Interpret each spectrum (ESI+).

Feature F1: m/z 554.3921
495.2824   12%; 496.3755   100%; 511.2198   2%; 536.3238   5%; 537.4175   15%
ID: Ion formula probably C26H57N3O7P+. This scan alone may not settle the call. Eluted at 7.7 min.
Peak assignments: 496.3755 C25H55NO6P+

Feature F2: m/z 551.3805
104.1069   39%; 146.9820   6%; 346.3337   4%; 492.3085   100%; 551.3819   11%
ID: Losses from the precursor: C3H9N to 492.3085. Small ions: 104.1069 C5H14NO+. Often a marker: 104.1069 (choline); isomers are possible. Formula: undetermined. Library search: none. Eluted at 7.7 min.

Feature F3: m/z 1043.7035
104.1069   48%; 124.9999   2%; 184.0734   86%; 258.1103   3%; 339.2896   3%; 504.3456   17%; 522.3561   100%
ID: Composition C52H105N2O14P2+; not identified further. Class: Glycerophospholipids. Eluted at 7.8 min.
Peak assignments: 104.1069 C5H14NO+; 184.0734 C5H15NO4P+

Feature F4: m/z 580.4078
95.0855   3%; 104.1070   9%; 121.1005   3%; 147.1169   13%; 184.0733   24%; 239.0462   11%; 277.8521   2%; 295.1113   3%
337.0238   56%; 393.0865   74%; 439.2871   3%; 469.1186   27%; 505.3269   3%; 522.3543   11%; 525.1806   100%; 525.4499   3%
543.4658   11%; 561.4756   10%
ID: Ion formula probably C28H59N3O7P+. This scan alone may not settle the call. Some main peaks are unassigned, so the spectrum may be mixed. Eluted at 7.8 min.

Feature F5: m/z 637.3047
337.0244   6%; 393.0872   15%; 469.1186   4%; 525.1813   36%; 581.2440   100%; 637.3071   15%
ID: Ion formula probably C33H51O8P2+. Another ion of the same compound would help confirm this. Eluted at 7.8 min.
Peak assignments: 337.0244 C11H15O8P2+; 393.0872 C15H23O8P2+; 525.1813 C25H35O8P2+; 581.2440 C29H43O8P2+; 637.3071 C33H51O8P2+ (precursor)

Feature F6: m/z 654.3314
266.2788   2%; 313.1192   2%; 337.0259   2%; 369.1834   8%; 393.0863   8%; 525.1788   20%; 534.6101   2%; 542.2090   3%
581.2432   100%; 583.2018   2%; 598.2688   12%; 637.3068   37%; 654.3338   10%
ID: Ion formula probably C33H54NO8P2+. Eluted at 7.8 min.
Structure candidates for C33H50O8P2 [M+NH4]+, most likely first: CC(C)(C)c1ccc(OP2(=O)OCC3(CO2)COP(=O)(Oc2ccc(C(C)(C)C)cc2C(C)(C)C)OC3)c(C(C)(C)C)c1 (33%); something else (67%)
Peak assignments: 369.1834 C19H30O5P+; 393.0863 C15H23O8P2+; 525.1788 C25H35O8P2+; 581.2432 C29H43O8P2+; 598.2688 C29H46NO8P2+; 637.3068 C33H51O8P2+; 654.3338 C33H54NO8P2+ (precursor)

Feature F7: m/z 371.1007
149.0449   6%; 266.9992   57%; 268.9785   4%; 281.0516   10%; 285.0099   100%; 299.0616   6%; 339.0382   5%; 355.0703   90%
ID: Reads as siloxane background ion. This scan alone may not settle the call. Eluted at 7.8 min.

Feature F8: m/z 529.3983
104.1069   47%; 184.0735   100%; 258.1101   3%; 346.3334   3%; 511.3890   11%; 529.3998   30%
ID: Losses from the precursor: H2O to 511.3890. Candidate ion formulas, none certain: C32H53N2O4+, score 0.78; C25H58N2O7P+, score 0.19. If right, neutral C32H52N2O4, [M+H]+. Assuming C32H53N2O4+: peaks explained: 511.3890 C32H51N2O3+, 104.1069 C5H14NO+. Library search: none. Eluted at 7.8 min.

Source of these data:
Organism or sample type: Homo sapiens
Mass spectrometer: LTQ Velos ETD
Run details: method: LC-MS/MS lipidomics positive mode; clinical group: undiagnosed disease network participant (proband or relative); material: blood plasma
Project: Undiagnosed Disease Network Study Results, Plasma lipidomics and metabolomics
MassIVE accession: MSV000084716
